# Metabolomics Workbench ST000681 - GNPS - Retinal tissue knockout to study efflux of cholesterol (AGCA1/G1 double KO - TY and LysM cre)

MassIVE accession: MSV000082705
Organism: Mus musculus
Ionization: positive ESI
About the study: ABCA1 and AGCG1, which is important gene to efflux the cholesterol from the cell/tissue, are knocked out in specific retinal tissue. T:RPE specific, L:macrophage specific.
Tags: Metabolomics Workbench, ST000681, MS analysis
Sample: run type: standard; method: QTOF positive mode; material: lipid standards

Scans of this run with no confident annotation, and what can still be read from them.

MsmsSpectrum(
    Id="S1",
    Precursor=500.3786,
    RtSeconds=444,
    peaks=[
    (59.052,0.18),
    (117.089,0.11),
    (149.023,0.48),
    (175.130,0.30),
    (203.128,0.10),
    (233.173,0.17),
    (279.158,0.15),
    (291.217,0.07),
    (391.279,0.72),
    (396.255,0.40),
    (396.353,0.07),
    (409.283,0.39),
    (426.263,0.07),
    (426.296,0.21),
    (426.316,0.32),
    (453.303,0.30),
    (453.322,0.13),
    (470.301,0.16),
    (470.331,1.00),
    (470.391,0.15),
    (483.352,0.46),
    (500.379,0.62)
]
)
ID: Tentative composition C24H54NO9+. The call may need more than this one scan.

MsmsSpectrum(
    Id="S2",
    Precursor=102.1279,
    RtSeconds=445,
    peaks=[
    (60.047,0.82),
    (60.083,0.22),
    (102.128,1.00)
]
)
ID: Tentative composition C6H16N+.

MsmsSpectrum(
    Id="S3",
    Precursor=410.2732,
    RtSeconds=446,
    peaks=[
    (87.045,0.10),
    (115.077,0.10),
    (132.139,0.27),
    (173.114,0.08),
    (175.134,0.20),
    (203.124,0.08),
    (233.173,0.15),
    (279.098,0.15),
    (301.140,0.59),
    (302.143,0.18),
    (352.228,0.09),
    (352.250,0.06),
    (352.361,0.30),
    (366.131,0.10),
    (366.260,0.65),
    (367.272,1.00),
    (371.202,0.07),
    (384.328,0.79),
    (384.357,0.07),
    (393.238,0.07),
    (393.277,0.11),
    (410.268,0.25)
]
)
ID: Low-mass fragments fit 87.045 C4H7O2+.

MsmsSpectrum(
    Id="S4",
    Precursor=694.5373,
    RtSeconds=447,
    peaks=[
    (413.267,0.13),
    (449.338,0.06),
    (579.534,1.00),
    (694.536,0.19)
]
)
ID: Composition C37H77NO8P+; not identified further.

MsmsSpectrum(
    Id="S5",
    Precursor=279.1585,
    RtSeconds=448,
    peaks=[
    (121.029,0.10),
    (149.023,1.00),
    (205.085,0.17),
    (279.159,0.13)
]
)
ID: Tentatively Dibutyl phthalate, CCCCOC(=O)c1ccccc1C(=O)OCCCC or a related isomer (C16H22O4, [M+H]+). (p = 0.52).
Peak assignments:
m/z 279.159 C16H23O4+ precursor
m/z 205.085 C12H13O3+ loss of C4H10O
m/z 149.023 C8H5O3+
m/z 121.029 C7H5O2+
Structure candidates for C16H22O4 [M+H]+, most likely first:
Octyl hydrogen phthalate, CCCCCCCCOC(=O)c1ccccc1C(=O)O 0.30
Dibutyl phthalate, CCCCOC(=O)c1ccccc1C(=O)OCCCC 0.14
Diisobutyl phthalate, CC(C)COC(=O)c1ccccc1C(=O)OCC(C)C 0.05
Butyl isobutyl phthalate, CCCCOC(=O)c1ccccc1C(=O)OCC(C)C 0.03
other 0.48

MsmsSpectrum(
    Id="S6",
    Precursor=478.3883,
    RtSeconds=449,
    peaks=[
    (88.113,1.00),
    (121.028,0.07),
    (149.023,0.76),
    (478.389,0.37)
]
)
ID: Tentative composition C29H52NO4+. A better scan would help confirm this. (p = 0.80).
Peak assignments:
m/z 478.389 C29H52NO4+ precursor
m/z 149.023 C8H5O3+
m/z 121.028 C7H5O2+
m/z 88.113 C5H14N+

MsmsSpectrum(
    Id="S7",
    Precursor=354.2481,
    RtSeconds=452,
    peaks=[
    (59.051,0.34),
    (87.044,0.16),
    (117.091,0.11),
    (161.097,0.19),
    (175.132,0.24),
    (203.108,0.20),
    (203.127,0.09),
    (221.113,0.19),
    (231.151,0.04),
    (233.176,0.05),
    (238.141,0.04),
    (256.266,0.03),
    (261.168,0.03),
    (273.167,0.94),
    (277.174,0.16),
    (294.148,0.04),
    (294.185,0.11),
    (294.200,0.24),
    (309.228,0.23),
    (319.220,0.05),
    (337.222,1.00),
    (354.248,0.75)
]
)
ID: Ion C16H36NO7+, likely [M+NH4]+ of C16H32O7; structure open. A better scan would help confirm this. (p = 0.74).
Peak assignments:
m/z 354.248 C16H36NO7+ precursor
m/z 337.222 C16H33O7+ loss of NH3
m/z 309.228 C15H33O6+ loss of CH3NO
m/z 273.167 C14H25O5+ loss of C2H11NO2
m/z 175.132 C9H19O3+
m/z 161.097 C11H13O+
m/z 117.091 C6H13O2+
m/z 87.044 C4H7O2+
Structure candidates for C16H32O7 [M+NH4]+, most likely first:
CC(O)COC(C)COC(C)COC(C)COC(C)COC=O (in silico) 0.07
O=COCCCOCCCOCCCOCCCOCCCO (in silico) 0.03
other 0.90

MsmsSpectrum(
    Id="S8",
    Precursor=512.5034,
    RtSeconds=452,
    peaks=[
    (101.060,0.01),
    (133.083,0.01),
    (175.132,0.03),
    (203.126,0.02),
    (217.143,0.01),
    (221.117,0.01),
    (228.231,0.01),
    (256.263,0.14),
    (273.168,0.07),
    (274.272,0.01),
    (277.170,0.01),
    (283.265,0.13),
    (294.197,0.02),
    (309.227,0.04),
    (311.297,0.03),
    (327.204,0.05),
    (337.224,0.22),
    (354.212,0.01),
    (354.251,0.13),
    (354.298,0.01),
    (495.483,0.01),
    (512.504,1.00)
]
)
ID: Tentative composition C32H66NO3+.

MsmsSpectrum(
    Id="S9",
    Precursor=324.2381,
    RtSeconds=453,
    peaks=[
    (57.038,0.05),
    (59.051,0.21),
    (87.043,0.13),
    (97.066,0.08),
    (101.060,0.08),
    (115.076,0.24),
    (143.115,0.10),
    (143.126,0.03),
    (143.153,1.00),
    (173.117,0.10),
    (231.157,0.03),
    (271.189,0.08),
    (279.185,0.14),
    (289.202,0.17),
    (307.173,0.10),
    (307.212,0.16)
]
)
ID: Tentative composition C15H34NO6+. A better scan would help confirm this. Much of the strong signal is not assigned to this ion.

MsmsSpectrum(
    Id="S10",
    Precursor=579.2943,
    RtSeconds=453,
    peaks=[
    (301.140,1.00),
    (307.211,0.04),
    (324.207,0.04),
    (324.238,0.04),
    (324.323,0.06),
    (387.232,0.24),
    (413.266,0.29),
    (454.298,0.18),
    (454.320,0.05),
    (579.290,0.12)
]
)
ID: Composition C32H44NaO8+; not identified further. A better scan would help confirm this. (p = 0.94).
Peak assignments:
m/z 579.290 C32H44NaO8+ precursor
m/z 307.211 C15H31O6+
m/z 301.140 C16H22NaO4+

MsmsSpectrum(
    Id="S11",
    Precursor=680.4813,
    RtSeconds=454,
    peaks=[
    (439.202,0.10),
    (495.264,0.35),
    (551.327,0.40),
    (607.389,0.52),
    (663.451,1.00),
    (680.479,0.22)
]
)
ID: Likely Tris(2,4-di-tert-butylphenyl)phosphate, CC(C)(C)c1ccc(OP(=O)(Oc2ccc(C(C)(C)C)cc2C(C)(C)C)Oc2ccc(C(C)(C)C)cc2C(C)(C)C)c(C(C)(C)C)c1 (C42H63O4P, [M+NH4]+). (p = 0.73).
Peak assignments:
m/z 680.479 C42H67NO4P+ precursor
m/z 663.451 C42H64O4P+ loss of NH3
m/z 607.389 C38H56O4P+ loss of C4H11N
m/z 551.327 C34H48O4P+
m/z 495.264 C30H40O4P+
m/z 439.202 C26H32O4P+
Structure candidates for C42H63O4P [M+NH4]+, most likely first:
Tris(2,4-di-tert-butylphenyl)phosphate, CC(C)(C)c1ccc(OP(=O)(Oc2ccc(C(C)(C)C)cc2C(C)(C)C)Oc2ccc(C(C)(C)C)cc2C(C)(C)C)c(C(C)(C)C)c1 0.73
tris(3,5-ditert-butylphenyl) phosphate, CC(C)(C)c1cc(OP(=O)(Oc2cc(C(C)(C)C)cc(C(C)(C)C)c2)Oc2cc(C(C)(C)C)cc(C(C)(C)C)c2)cc(C(C)(C)C)c1 0.04
other 0.23

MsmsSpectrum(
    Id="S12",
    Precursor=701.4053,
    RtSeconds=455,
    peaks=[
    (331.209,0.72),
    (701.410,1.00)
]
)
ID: Tentative composition C42H63KO4P+. This ion alone may not settle the call.

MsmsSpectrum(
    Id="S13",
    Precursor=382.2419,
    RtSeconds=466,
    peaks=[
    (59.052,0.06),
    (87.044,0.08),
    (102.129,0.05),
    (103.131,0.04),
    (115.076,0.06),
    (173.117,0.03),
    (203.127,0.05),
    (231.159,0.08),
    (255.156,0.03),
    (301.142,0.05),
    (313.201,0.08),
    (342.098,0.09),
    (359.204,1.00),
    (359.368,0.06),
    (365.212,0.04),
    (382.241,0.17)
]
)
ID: Low-mass fragments fit 115.076 C6H11O2+, 87.044 C4H7O2+.

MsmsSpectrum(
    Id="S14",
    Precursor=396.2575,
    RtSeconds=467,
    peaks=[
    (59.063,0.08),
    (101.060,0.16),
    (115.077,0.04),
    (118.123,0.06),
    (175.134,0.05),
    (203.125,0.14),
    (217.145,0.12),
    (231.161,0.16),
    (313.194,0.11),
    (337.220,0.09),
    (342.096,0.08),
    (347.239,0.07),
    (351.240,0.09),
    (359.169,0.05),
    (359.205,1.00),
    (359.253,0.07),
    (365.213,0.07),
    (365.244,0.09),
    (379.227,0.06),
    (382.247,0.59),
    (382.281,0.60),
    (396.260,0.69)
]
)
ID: Low-mass fragments fit 118.123 C6H16NO+, 101.060 C5H9O2+.

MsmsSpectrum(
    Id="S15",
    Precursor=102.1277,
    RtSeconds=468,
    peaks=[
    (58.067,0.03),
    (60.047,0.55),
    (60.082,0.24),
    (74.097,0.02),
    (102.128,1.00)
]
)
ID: Tentative composition C6H16N+.

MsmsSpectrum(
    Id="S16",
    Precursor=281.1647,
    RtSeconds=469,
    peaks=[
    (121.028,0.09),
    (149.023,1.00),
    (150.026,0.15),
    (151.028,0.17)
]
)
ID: Ion C16H23O4+, likely [M+H]+ of C16H22O4; structure open. The selected precursor is its M+2 isotope peak. (p = 0.74)

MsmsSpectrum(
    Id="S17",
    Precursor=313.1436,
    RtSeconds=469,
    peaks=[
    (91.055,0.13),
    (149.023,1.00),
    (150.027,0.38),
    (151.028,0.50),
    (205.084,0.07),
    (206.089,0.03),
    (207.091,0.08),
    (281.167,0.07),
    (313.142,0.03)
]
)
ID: [M+H]+ of C19H20O4; probably Benzyl butyl phthalate, CCCCOC(=O)c1ccccc1C(=O)OCc1ccccc1 or a near isomer. (p = 0.79).
Peak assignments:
m/z 313.142 C19H21O4+ precursor
m/z 149.023 C8H5O3+
m/z 91.055 C7H7+
Structure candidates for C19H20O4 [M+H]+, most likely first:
Benzyl butyl phthalate, CCCCOC(=O)c1ccccc1C(=O)OCc1ccccc1 0.19
1-O-butyl 2-O-(3-methylphenyl) benzene-1,2-dicarboxylate, CCCCOC(=O)c1ccccc1C(=O)Oc1cccc(C)c1 0.06
1-O-butyl 2-O-(2-methylphenyl) benzene-1,2-dicarboxylate, CCCCOC(=O)c1ccccc1C(=O)Oc1ccccc1C 0.03
other 0.72

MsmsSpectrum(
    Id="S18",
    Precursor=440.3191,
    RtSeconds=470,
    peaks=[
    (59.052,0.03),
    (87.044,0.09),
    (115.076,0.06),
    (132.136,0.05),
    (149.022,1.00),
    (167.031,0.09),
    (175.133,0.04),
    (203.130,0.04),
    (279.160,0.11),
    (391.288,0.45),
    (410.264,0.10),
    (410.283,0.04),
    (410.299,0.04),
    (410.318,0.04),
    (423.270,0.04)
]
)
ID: Formula candidates: C25H46NO3S+, score 0.70. Top candidate: [M+H]+ of C25H45NO3S. Assuming C25H46NO3S+: fragments: 175.133 C9H19O3+, 149.022 C8H5O3+, 115.076 C6H11O2+, 87.044 C4H7O2+.

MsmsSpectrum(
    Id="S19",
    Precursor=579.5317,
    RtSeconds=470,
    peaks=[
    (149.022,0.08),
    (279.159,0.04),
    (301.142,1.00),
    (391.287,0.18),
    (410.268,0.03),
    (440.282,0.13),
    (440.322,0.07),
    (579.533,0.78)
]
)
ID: Formula candidates: C37H71O4+, score 0.17.

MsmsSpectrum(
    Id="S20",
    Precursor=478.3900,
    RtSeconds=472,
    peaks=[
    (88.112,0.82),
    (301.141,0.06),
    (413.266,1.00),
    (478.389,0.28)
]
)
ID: Tentative composition C29H52NO4+. A better scan would help confirm this.

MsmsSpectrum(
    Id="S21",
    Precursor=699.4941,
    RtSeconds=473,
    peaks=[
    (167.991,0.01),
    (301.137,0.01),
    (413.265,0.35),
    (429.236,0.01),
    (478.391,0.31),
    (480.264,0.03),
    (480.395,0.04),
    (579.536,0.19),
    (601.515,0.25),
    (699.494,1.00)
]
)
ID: Tentative composition C37H73NaO8P+. A better scan would help confirm this. (p = 0.67).
Peak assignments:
m/z 699.494 C37H73NaO8P+ precursor
m/z 601.515 C37H70NaO4+ loss of H3PO4
m/z 413.265 C19H42O7P+

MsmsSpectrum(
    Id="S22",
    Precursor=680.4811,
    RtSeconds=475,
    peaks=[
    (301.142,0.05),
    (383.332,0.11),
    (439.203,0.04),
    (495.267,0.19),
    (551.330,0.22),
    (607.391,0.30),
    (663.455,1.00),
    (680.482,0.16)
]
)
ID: Likely Tris(2,4-di-tert-butylphenyl)phosphate, CC(C)(C)c1ccc(OP(=O)(Oc2ccc(C(C)(C)C)cc2C(C)(C)C)Oc2ccc(C(C)(C)C)cc2C(C)(C)C)c(C(C)(C)C)c1 (C42H63O4P, [M+NH4]+). Class: Organic phosphoric acids and derivatives. (p = 0.73).
Peak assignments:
m/z 680.482 C42H67NO4P+ precursor
m/z 663.455 C42H64O4P+ loss of NH3
m/z 607.391 C38H56O4P+ loss of C4H11N
m/z 551.330 C34H48O4P+
m/z 495.267 C30H40O4P+
m/z 439.203 C26H32O4P+
m/z 383.332 C27H43O+
Structure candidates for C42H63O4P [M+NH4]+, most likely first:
Tris(2,4-di-tert-butylphenyl)phosphate, CC(C)(C)c1ccc(OP(=O)(Oc2ccc(C(C)(C)C)cc2C(C)(C)C)Oc2ccc(C(C)(C)C)cc2C(C)(C)C)c(C(C)(C)C)c1 0.73
tris(3,5-ditert-butylphenyl) phosphate, CC(C)(C)c1cc(OP(=O)(Oc2cc(C(C)(C)C)cc(C(C)(C)C)c2)Oc2cc(C(C)(C)C)cc(C(C)(C)C)c2)cc(C(C)(C)C)c1 0.04
other 0.23
